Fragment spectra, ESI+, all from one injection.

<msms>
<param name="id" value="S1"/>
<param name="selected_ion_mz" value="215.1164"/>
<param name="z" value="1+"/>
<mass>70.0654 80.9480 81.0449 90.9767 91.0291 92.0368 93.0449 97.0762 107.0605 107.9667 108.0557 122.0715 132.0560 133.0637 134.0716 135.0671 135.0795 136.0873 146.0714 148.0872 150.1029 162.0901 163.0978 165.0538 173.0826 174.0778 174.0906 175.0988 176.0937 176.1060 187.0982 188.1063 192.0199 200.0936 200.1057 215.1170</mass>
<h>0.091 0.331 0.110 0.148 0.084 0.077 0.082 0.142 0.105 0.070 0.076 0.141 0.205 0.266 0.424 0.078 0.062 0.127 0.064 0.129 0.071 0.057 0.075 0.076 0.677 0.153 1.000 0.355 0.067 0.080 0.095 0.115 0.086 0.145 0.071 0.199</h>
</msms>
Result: Mass differences fit HCN to 188.1063. Small ions: 174.0778 C8H8N5+, 173.0826 C9H9N4+, 150.1029 C8H12N3+, 148.0872 C8H10N3+, 146.0714 C8H8N3+, 136.0873 C7H10N3+, 107.0605 C6H7N2+, 97.0762 C5H9N2+, 93.0449 C5H5N2+, 91.0291 C5H3N2+, 81.0449 C4H5N2+, 70.0654 C4H8N+. Observed at 459 s.

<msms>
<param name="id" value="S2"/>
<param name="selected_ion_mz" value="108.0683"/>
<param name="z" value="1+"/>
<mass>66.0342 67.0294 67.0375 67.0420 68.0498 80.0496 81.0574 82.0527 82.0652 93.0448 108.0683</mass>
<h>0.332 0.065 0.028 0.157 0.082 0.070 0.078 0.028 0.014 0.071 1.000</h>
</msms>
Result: Mass differences fit HCN to 81.0574. Small ions: 93.0448 C5H5N2+, 80.0496 C5H6N+, 68.0498 C4H6N+, 67.0294 C3H3N2+, 66.0342 C4H4N+. Observed at 459 s.

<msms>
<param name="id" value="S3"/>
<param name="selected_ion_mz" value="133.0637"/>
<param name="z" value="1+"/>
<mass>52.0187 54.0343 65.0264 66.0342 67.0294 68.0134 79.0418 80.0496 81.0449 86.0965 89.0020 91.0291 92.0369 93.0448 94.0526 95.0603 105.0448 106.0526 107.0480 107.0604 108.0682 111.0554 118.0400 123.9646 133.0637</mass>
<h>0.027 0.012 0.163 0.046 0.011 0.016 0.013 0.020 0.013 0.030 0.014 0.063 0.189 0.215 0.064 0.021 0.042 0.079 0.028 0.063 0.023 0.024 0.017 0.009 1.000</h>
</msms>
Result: Mass differences fit HCN to 106.0526. Small ions: 118.0400 C6H4N3+, 105.0448 C6H5N2+, 93.0448 C5H5N2+, 91.0291 C5H3N2+, 86.0965 C5H12N+, 67.0294 C3H3N2+, 66.0342 C4H4N+. Observed at 463 s.

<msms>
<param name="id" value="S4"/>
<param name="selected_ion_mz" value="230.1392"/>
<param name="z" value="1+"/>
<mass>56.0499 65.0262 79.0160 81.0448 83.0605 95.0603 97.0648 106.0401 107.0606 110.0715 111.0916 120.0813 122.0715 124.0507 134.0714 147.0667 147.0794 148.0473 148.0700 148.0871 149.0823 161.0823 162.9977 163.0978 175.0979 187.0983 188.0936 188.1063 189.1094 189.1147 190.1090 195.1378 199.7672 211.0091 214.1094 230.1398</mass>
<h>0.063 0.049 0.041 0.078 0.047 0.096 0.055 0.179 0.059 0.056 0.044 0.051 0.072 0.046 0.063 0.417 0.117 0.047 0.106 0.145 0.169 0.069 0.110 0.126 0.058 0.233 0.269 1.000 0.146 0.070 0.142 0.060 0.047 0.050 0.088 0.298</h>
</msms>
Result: Tentative composition C12H16N5+. The call may need more than this one scan. Observed at 466 s.
Peak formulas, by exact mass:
230.1398 precursor
214.1094 C11H12N5+ (CH4 lost)
189.1147 C10H13N4+ (C2H3N lost)
188.1063 C10H12N4+•
188.0936 C9H10N5+ (C3H6 lost)
187.0983 C10H11N4+ (C2H5N lost)
175.0979 C9H11N4+ (C3H5N lost)
163.0978 C8H11N4+ (C4H5N lost)
161.0823 C8H9N4+ (C4H7N lost)
149.0823 C7H9N4+ (C5H7N lost)
148.0871 C8H10N3+ (C4H6N2 lost)
147.0794 C8H9N3+•
147.0667 C7H7N4+ (C5H9N lost)
134.0714 C7H8N3+ (C5H8N2 lost)
122.0715 C6H8N3+
120.0813 C8H10N+
111.0916 C6H11N2+
110.0715 C5H8N3+
107.0606 C6H7N2+
106.0401 C5H4N3+
95.0603 C5H7N2+
83.0605 C4H7N2+
81.0448 C4H5N2+
56.0499 C3H6N+

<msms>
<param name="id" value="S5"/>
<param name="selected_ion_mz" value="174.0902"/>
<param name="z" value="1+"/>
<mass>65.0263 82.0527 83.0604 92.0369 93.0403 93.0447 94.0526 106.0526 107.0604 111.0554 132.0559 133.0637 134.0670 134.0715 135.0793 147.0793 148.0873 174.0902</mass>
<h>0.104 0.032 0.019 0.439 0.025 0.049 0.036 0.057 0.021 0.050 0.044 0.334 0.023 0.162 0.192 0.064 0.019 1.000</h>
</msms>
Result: Mass differences fit HCN to 147.0793. Small ions: 134.0715 C7H8N3+, 132.0559 C7H6N3+. Observed at 468 s.

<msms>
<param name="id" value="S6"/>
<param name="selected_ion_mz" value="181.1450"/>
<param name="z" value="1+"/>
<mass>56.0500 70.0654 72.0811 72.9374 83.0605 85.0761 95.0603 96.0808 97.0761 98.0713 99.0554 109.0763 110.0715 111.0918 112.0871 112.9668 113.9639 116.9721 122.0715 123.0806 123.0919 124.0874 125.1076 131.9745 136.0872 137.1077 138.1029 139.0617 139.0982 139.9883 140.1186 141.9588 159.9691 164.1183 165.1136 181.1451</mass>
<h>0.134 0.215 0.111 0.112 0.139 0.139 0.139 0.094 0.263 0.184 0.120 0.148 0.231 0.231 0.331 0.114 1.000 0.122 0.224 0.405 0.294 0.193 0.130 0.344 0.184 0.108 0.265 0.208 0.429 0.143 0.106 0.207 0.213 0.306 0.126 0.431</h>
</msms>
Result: The ion is C9H17N4+. A better scan would help confirm this. Observed at 469 s.
Peak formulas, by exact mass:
181.1451 precursor
165.1136 C8H13N4+ (CH4 lost)
164.1183 C9H14N3+ (NH3 lost)
140.1186 C7H14N3+ (C2H3N lost)
139.0982 C6H11N4+ (C3H6 lost)
138.1029 C7H12N3+ (C2H5N lost)
137.1077 C8H13N2+ (CH4N2 lost)
136.0872 C7H10N3+ (C2H7N lost)
125.1076 C7H13N2+ (C2H4N2 lost)
124.0874 C6H10N3+ (C3H7N lost)
123.0919 C7H11N2+ (C2H6N2 lost)
122.0715 C6H8N3+ (C3H9N lost)
112.0871 C5H10N3+ (C4H7N lost)
111.0918 C6H11N2+ (C3H6N2 lost)
110.0715 C5H8N3+ (C4H9N lost)
109.0763 C6H9N2+ (C3H8N2 lost)
98.0713 C4H8N3+ (C5H9N lost)
97.0761 C5H9N2+ (C4H8N2 lost)
96.0808 C6H10N+ (C3H7N3 lost)
95.0603 C5H7N2+ (C4H10N2 lost)
85.0761 C4H9N2+ (C5H8N2 lost)
83.0605 C4H7N2+ (C5H10N2 lost)
72.0811 C4H10N+
70.0654 C4H8N+
56.0500 C3H6N+

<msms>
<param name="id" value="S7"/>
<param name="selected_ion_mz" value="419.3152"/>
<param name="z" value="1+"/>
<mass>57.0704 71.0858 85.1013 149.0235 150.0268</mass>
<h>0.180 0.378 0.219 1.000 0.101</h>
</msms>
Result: Ranked ion formulas (unconfirmed): C26H43O4+ 0.86. If right, neutral C26H42O4, [M+H]+. Under C26H43O4+: main product ions: 149.0235 C8H5O3+, 85.1013 C6H13+, 71.0858 C5H11+, 57.0704 C4H9+. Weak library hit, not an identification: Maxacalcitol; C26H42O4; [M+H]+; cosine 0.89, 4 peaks. Observed at 471 s.

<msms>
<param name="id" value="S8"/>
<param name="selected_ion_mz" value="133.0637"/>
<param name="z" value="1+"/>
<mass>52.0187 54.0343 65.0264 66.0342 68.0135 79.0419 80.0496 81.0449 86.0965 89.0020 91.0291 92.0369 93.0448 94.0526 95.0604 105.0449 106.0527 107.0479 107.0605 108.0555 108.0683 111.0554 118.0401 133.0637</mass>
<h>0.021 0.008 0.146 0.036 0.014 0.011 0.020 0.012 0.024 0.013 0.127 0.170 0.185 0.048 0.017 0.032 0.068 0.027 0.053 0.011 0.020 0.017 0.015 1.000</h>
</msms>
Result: Mass differences fit HCN to 106.0527. Small ions: 118.0401 C6H4N3+, 105.0449 C6H5N2+, 93.0448 C5H5N2+, 91.0291 C5H3N2+, 86.0965 C5H12N+, 66.0342 C4H4N+. Observed at 473 s.

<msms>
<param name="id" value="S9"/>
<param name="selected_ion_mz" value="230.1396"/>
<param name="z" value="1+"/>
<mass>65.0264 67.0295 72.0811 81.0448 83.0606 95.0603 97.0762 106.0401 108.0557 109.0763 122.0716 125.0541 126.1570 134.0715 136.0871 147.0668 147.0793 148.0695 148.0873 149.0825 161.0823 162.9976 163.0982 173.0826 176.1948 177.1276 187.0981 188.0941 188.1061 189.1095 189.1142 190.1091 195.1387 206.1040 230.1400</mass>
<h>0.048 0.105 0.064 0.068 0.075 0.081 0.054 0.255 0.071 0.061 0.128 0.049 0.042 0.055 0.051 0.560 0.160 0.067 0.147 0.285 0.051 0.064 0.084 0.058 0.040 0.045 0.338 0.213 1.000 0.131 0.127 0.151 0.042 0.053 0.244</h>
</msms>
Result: Tentative composition C12H16N5+. The call may need more than this one scan. Observed at 477 s.
Peak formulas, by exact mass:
230.1400 precursor
189.1142 C10H13N4+ (C2H3N lost)
188.1061 C10H12N4+•
188.0941 C9H10N5+ (C3H6 lost)
187.0981 C10H11N4+ (C2H5N lost)
173.0826 C9H9N4+ (C3H7N lost)
163.0982 C8H11N4+ (C4H5N lost)
161.0823 C8H9N4+ (C4H7N lost)
149.0825 C7H9N4+ (C5H7N lost)
148.0873 C8H10N3+ (C4H6N2 lost)
147.0793 C8H9N3+•
147.0668 C7H7N4+ (C5H9N lost)
136.0871 C7H10N3+ (C5H6N2 lost)
134.0715 C7H8N3+ (C5H8N2 lost)
122.0716 C6H8N3+
109.0763 C6H9N2+
108.0557 C5H6N3+
106.0401 C5H4N3+
97.0762 C5H9N2+
95.0603 C5H7N2+
83.0606 C4H7N2+
81.0448 C4H5N2+
72.0811 C4H10N+
67.0295 C3H3N2+

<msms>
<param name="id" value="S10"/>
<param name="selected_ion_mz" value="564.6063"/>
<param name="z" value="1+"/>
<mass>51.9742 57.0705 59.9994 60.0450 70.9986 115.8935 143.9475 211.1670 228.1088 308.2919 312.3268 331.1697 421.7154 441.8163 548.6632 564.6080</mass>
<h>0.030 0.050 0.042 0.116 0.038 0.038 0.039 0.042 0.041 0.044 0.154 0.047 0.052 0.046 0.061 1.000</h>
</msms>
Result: Small ions: 60.0450 C2H6NO+, 57.0705 C4H9+. Observed at 477 s.

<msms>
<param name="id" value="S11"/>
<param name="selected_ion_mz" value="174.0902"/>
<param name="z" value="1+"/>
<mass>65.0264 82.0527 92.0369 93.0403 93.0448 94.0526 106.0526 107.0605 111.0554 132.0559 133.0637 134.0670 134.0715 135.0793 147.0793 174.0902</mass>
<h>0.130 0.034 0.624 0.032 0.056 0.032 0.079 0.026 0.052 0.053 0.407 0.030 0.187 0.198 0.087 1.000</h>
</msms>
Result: Mass differences fit HCN to 147.0793. Small ions: 134.0715 C7H8N3+, 132.0559 C7H6N3+. Observed at 478 s.

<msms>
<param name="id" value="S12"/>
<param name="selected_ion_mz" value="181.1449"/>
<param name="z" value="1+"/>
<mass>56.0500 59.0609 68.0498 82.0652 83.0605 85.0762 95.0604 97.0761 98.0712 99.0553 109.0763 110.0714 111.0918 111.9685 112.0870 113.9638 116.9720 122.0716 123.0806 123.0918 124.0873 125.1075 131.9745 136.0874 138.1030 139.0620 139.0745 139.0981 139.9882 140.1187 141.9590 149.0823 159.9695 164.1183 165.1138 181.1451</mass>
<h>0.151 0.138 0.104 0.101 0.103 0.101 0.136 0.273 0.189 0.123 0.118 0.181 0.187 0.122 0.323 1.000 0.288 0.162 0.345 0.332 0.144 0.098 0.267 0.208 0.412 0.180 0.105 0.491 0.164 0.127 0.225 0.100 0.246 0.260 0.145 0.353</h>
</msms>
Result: The ion is C9H17N4+. Another ion of the same compound would help confirm this. Observed at 480 s.
Peak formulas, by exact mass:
181.1451 precursor
165.1138 C8H13N4+ (CH4 lost)
164.1183 C9H14N3+ (NH3 lost)
140.1187 C7H14N3+ (C2H3N lost)
139.0981 C6H11N4+ (C3H6 lost)
138.1030 C7H12N3+ (C2H5N lost)
136.0874 C7H10N3+ (C2H7N lost)
125.1075 C7H13N2+ (C2H4N2 lost)
124.0873 C6H10N3+ (C3H7N lost)
123.0918 C7H11N2+ (C2H6N2 lost)
122.0716 C6H8N3+ (C3H9N lost)
112.0870 C5H10N3+ (C4H7N lost)
111.0918 C6H11N2+ (C3H6N2 lost)
110.0714 C5H8N3+ (C4H9N lost)
109.0763 C6H9N2+ (C3H8N2 lost)
98.0712 C4H8N3+ (C5H9N lost)
97.0761 C5H9N2+ (C4H8N2 lost)
95.0604 C5H7N2+ (C4H10N2 lost)
85.0762 C4H9N2+ (C5H8N2 lost)
83.0605 C4H7N2+ (C5H10N2 lost)
82.0652 C5H8N+ (C4H9N3 lost)
68.0498 C4H6N+
59.0609 C2H7N2+
56.0500 C3H6N+

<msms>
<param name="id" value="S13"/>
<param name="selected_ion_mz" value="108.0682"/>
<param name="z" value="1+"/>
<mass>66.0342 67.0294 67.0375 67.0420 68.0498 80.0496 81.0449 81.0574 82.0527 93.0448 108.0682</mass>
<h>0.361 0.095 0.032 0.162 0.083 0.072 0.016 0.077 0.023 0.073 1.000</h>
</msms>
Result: Mass differences fit HCN to 81.0574. Small ions: 93.0448 C5H5N2+, 80.0496 C5H6N+, 68.0498 C4H6N+, 67.0294 C3H3N2+, 66.0342 C4H4N+. Observed at 480 s.

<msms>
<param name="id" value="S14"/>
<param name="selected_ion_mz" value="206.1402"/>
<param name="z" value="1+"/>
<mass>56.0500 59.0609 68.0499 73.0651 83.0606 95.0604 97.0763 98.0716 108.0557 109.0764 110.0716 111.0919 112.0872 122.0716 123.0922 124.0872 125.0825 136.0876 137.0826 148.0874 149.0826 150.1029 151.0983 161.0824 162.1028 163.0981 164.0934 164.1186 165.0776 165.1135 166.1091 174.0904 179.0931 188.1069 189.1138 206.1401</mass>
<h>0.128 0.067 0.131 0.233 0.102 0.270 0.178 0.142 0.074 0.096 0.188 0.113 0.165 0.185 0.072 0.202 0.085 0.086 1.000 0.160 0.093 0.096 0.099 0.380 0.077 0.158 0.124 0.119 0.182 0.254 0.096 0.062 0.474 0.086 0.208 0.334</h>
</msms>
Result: Tentative composition C10H16N5+. Observed at 480 s.
Peak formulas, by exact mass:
206.1401 precursor
189.1138 C10H13N4+ (NH3 lost)
166.1091 C7H12N5+ (C3H4 lost)
165.1135 C8H13N4+ (C2H3N lost)
164.1186 C9H14N3+ (CH2N2 lost)
164.0934 C7H10N5+ (C3H6 lost)
163.0981 C8H11N4+ (C2H5N lost)
162.1028 C9H12N3+ (CH4N2 lost)
161.0824 C8H9N4+ (C2H7N lost)
151.0983 C7H11N4+ (C3H5N lost)
150.1029 C8H12N3+ (C2H4N2 lost)
149.0826 C7H9N4+ (C3H7N lost)
148.0874 C8H10N3+ (C2H6N2 lost)
137.0826 C6H9N4+ (C4H7N lost)
136.0876 C7H10N3+ (C3H6N2 lost)
125.0825 C5H9N4+ (C5H7N lost)
124.0872 C6H10N3+ (C4H6N2 lost)
123.0922 C7H11N2+ (C3H5N3 lost)
122.0716 C6H8N3+ (C4H8N2 lost)
112.0872 C5H10N3+ (C5H6N2 lost)
111.0919 C6H11N2+ (C4H5N3 lost)
110.0716 C5H8N3+ (C5H8N2 lost)
109.0764 C6H9N2+ (C4H7N3 lost)
108.0557 C5H6N3+ (C5H10N2 lost)
98.0716 C4H8N3+
97.0763 C5H9N2+
95.0604 C5H7N2+
83.0606 C4H7N2+
68.0499 C4H6N+
59.0609 C2H7N2+
56.0500 C3H6N+

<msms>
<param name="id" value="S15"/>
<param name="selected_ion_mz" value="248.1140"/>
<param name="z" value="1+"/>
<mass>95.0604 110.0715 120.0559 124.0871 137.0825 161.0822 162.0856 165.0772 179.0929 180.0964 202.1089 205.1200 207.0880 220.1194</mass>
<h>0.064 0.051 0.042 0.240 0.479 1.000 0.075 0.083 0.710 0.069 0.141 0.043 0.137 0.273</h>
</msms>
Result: Tentative composition C11H14N5O2+. Observed at 482 s.
Peak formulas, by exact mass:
220.1194 C10H14N5O+ (CO lost)
207.0880 C9H11N4O2+ (C2H3N lost)
202.1089 C10H12N5+ (CH2O2 lost)
179.0929 C8H11N4O+ (C3H3NO lost)
165.0772 C7H9N4O+ (C4H5NO lost)
161.0822 C8H9N4+ (C3H5NO2 lost)
137.0825 C6H9N4+
124.0871 C6H10N3+
120.0559 C6H6N3+
110.0715 C5H8N3+
95.0604 C5H7N2+

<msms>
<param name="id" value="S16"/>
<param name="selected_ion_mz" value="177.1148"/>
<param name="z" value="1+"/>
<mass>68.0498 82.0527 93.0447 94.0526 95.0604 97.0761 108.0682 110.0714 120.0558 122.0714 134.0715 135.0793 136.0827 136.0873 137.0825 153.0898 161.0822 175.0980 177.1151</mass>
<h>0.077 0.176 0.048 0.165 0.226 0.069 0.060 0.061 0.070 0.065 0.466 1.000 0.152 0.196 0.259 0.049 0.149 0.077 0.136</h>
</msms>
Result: Small ions: 161.0822 C8H9N4+, 137.0825 C6H9N4+, 136.0873 C7H10N3+, 134.0715 C7H8N3+, 122.0714 C6H8N3+, 120.0558 C6H6N3+, 110.0714 C5H8N3+, 97.0761 C5H9N2+, 95.0604 C5H7N2+, 68.0498 C4H6N+. Observed at 482 s.

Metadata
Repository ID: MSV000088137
